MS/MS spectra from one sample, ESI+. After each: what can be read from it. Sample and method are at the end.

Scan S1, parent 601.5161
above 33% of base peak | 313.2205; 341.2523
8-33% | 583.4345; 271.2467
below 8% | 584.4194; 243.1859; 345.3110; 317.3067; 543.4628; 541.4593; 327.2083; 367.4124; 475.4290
Best ion formula, uncertain: C39H69O4+. Much of the strong signal is not assigned to this ion. Retention time: 49.3 min.

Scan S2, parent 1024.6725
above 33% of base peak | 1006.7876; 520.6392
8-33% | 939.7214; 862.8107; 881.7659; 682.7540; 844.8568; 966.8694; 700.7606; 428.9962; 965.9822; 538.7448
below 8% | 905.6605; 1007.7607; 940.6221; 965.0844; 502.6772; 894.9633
Best ion formula, uncertain: C52H98NO18+. This scan alone may not settle the call. Much of the strong signal is not assigned to this ion. Retention time: 49.3 min.

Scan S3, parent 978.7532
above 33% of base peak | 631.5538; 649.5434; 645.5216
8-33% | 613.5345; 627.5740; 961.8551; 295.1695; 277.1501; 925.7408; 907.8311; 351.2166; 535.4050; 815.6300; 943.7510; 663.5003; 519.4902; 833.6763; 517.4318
Best ion formula, uncertain: C57H104NO11+. This scan alone may not settle the call. Retention time: 49.4 min.

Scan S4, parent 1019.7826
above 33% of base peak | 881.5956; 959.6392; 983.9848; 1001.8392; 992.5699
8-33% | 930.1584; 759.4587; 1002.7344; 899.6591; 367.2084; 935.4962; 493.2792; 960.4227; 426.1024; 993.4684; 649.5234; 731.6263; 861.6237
Best ion formula, uncertain: C59H107N2O11+. Another ion of the same compound would help confirm this. Much of the strong signal is not assigned to this ion. Retention time: 49.4 min.

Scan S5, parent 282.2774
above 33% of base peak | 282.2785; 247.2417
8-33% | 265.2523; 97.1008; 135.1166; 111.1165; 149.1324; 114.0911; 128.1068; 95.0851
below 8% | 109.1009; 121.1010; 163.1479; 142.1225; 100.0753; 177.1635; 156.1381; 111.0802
A weak lead: FA 18:1 amide, C18H35NO, [M+H]+. Confidence 0.61. Retention time: 49.5 min.
Assigned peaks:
m/z 282.2785 precursor
m/z 265.2523 C18H33O+ (NH3 lost)
m/z 247.2417 C18H31+ (H2O + NH3 lost)
m/z 156.1381 C9H18NO+
m/z 149.1324 C11H17+
m/z 142.1225 C8H16NO+
m/z 135.1166 C10H15+
m/z 128.1068 C7H14NO+
m/z 121.1010 C9H13+
m/z 114.0911 C6H12NO+
m/z 111.1165 C8H15+
m/z 111.0802 C7H11O+
m/z 109.1009 C8H13+
m/z 100.0753 C5H10NO+
m/z 97.1008 C7H13+
m/z 95.0851 C7H11+

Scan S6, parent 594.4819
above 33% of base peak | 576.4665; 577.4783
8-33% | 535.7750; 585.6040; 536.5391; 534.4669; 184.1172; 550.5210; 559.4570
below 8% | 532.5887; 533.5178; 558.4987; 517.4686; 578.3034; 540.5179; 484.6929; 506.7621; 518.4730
Composition C32H69NO6P+; not identified further. This scan alone may not settle the call. Retention time: 49.5 min.

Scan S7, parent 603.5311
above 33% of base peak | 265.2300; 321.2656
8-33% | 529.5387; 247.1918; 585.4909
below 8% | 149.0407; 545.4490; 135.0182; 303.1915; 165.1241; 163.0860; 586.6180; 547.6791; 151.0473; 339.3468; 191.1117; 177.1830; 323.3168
Best ion formula, uncertain: C39H71O4+. Retention time: 49.6 min.

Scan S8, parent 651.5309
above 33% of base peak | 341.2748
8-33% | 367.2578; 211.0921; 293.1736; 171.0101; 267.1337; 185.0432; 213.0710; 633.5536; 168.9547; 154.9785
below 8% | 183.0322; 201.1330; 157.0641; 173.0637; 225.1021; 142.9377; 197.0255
Composition C43H71O4+; not identified further. This scan alone may not settle the call. Much of the strong signal is not assigned to this ion. Retention time: 49.6 min.

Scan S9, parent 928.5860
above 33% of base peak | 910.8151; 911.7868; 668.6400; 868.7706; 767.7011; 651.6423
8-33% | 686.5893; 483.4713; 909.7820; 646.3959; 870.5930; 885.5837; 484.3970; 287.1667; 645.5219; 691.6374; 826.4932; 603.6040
Best ion formula, uncertain: C49H87NO13P+. Retention time: 49.6 min.

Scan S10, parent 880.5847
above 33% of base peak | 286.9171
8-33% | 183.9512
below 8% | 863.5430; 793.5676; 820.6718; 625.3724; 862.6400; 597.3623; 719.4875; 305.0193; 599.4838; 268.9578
Best ion formula, uncertain: C45H87NO13P+. Another ion of the same compound would help confirm this. Much of the strong signal is not assigned to this ion. Retention time: 49.7 min.

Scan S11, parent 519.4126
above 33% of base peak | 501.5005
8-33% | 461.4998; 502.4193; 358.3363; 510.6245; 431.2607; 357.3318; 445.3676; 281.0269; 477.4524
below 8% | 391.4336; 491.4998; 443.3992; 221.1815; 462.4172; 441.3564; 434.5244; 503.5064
Best ion formula, uncertain: C31H55N2O4+. This scan alone may not settle the call. Retention time: 49.7 min.

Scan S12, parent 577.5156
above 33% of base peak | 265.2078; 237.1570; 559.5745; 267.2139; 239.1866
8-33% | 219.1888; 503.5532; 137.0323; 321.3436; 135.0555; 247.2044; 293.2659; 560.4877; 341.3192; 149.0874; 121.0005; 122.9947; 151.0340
Best ion formula, uncertain: C37H69O4+. This scan alone may not settle the call. Retention time: 49.8 min.

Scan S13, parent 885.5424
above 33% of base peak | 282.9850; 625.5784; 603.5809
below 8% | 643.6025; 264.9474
Ion C45H83NaO13P+, likely [M+Na]+ of C45H83O13P; structure open. This scan alone may not settle the call. Confidence 0.86. Retention time: 49.8 min.
Assigned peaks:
m/z 643.6025 C43H79O3+

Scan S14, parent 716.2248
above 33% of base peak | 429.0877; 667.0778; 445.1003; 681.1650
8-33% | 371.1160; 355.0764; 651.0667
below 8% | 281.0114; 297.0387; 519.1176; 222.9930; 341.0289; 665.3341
Reads as siloxane background ion. This scan alone may not settle the call. Confidence 0.93. Retention time: 49.9 min.

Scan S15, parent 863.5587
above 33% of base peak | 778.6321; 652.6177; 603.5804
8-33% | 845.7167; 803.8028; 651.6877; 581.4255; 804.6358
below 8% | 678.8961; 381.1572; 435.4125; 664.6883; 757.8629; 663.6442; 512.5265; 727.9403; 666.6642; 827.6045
Composition C45H84O13P+; not identified further. Another ion of the same compound would help confirm this. Much of the strong signal is not assigned to this ion. Retention time: 49.9 min.

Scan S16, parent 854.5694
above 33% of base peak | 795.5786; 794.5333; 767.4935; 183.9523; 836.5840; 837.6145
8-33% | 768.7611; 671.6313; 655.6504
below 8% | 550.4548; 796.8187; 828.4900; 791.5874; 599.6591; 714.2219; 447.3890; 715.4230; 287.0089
Best ion formula, uncertain: C43H85NO13P+. Another ion of the same compound would help confirm this. Retention time: 50.0 min.

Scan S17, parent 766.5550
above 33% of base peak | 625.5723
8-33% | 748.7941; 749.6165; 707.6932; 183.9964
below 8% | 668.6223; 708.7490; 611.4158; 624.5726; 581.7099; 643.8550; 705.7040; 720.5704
Best ion formula, uncertain: C40H81NO10P+. Retention time: 50.0 min.

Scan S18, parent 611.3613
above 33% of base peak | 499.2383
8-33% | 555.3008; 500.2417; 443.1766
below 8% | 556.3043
Best ion formula, uncertain: C40H52O3P+. Confidence 0.66. Retention time: 50.0 min.
Assigned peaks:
m/z 555.3008 C36H44O3P+ (C4H8 lost)
m/z 499.2383 C32H36O3P+
m/z 443.1766 C28H28O3P+
Ranked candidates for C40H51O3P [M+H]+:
CC(C)(C)c1ccc(OP(Oc2ccc(-c3ccccc3)cc2)Oc2ccc(C(C)(C)C)cc2C(C)(C)C)c(C(C)(C)C)c1 (in silico) 10%
something else 90%

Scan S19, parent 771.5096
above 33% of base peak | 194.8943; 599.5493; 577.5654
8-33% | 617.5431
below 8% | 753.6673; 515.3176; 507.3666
Best ion formula, uncertain: C40H77NaO10P+. Another ion of the same compound would help confirm this. Much of the strong signal is not assigned to this ion. Retention time: 50.1 min.

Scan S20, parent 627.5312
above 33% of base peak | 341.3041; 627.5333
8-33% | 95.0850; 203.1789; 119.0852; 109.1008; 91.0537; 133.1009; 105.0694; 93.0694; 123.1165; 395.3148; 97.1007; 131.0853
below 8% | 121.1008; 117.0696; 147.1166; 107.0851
Best ion formula, uncertain: C41H71O4+. Retention time: 50.2 min.
Assigned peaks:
m/z 627.5333 precursor
m/z 395.3148 C24H43O4+
m/z 341.3041 C21H41O3+
m/z 203.1789 C15H23+
m/z 147.1166 C11H15+
m/z 133.1009 C10H13+
m/z 131.0853 C10H11+
m/z 123.1165 C9H15+
m/z 121.1008 C9H13+
m/z 119.0852 C9H11+
m/z 117.0696 C9H9+
m/z 109.1008 C8H13+
m/z 107.0851 C8H11+
m/z 105.0694 C8H9+
m/z 97.1007 C7H13+
m/z 95.0850 C7H11+
m/z 93.0694 C7H9+
m/z 91.0537 C7H7+

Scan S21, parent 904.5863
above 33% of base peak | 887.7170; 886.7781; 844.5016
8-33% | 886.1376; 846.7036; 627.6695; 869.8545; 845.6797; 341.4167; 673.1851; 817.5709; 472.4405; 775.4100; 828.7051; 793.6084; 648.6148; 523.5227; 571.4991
Best ion formula, uncertain: C47H87NO13P+. Much of the strong signal is not assigned to this ion. Retention time: 50.3 min.

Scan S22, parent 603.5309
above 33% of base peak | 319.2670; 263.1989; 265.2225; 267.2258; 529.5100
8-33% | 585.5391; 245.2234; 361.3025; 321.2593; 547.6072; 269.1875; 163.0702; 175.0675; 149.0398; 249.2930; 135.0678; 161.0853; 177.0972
Best ion formula, uncertain: C39H71O4+. Retention time: 50.5 min.

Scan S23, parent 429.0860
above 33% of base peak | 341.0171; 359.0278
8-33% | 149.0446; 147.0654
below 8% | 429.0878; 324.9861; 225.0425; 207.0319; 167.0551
Reads as siloxane background ion. Confidence 0.95. Retention time: 50.6 min.

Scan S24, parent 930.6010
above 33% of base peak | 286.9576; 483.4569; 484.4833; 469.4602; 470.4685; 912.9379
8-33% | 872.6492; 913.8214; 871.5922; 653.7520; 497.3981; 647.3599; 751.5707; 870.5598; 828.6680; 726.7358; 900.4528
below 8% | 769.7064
A weak lead: PI 40:5, C49H85O13P, [M+NH4]+. Confidence 0.70. Retention time: 50.9 min.
Assigned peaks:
m/z 871.5922 C47H86NO11P+•
m/z 751.5707 C44H79O9+
m/z 497.3981 C33H53O3+
m/z 483.4569 C34H59O+
m/z 469.4602 C30H61O3+

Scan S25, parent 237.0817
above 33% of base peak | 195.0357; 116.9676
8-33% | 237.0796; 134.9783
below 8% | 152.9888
Likely calcium adduct ion: CaC8H21O3S+. Confidence 0.93. Retention time: 50.9 min.

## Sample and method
Species: Homo sapiens
MS platform: LTQ Orbitrap Velos
Study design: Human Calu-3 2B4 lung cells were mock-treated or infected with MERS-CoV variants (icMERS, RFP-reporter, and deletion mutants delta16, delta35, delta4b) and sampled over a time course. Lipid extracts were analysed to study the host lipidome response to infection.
This injection: time: 3 hours; method: lipidomics, positive mode; material: Calu-3 2B4 cells; treatment: MERS-CoV delta16 mutant infection
Data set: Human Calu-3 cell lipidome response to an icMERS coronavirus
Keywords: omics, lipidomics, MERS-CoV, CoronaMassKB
